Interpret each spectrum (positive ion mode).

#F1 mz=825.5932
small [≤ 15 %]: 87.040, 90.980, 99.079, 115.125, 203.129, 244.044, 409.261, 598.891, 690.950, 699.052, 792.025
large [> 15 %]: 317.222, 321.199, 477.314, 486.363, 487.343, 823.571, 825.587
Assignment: Unknown. Eluted at 11.4 min.

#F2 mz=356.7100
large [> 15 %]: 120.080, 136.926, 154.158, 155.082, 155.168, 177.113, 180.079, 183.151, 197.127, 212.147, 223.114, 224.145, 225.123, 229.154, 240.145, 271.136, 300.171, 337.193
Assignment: Fragments with one fitting formula: 154.158 C10H20N+, 120.080 C8H10N+. Possible markers: 120.080 (phenylalanine immonium). Eluted at 3.9 min.

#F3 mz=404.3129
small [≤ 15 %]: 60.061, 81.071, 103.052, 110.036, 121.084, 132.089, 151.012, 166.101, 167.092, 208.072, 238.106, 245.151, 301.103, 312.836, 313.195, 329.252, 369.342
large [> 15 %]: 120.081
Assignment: Likely Phe-C16:0, CCCCCCCCCCCCCCCC(=O)NC(Cc1ccccc1)C(=O)O or a close isomer (C25H41NO3, [M+H]+). Eluted at 8.8 min.
Annotated peaks: 81.071 C6H9+; 120.081 C8H10N+; 245.151 C16H21O2+
Chance of each structure for C25H41NO3 [M+H]+: Phe-C16:0, CCCCCCCCCCCCCCCC(=O)NC(Cc1ccccc1)C(=O)O: 39%; ethyl 3-phenyl-2-(tetradecanoylamino)propanoate, CCCCCCCCCCCCCC(=O)NC(Cc1ccccc1)C(=O)OCC: 5%; not listed: 56%

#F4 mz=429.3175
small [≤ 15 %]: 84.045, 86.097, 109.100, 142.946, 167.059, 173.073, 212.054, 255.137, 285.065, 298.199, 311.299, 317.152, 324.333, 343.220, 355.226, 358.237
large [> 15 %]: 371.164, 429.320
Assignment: Fragments with one fitting formula: 86.097 C5H12N+, 84.045 C4H6NO+. Possible markers: 86.097 (leucine or isoleucine immonium), 84.045 (glutamate or glutamine fragment). Eluted at 7.7 min.

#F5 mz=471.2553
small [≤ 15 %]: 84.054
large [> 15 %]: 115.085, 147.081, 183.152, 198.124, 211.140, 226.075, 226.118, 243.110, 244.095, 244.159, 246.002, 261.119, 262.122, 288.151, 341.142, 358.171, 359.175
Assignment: Fragments with one fitting formula: 115.085 C5H11N2O+, 84.054 C3H6N3+. Eluted at 1.6 min.

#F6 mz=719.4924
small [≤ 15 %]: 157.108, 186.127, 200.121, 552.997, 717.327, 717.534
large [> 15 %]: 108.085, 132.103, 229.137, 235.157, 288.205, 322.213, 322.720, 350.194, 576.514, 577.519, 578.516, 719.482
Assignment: Unknown. Eluted at 10.6 min.

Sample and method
Species: Pseudomonas aeruginosa
MS platform: maXis
Preparation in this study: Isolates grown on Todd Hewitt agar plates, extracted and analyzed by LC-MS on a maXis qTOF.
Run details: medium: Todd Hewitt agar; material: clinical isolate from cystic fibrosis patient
Project: CF Strains Todd Hewitt Agar
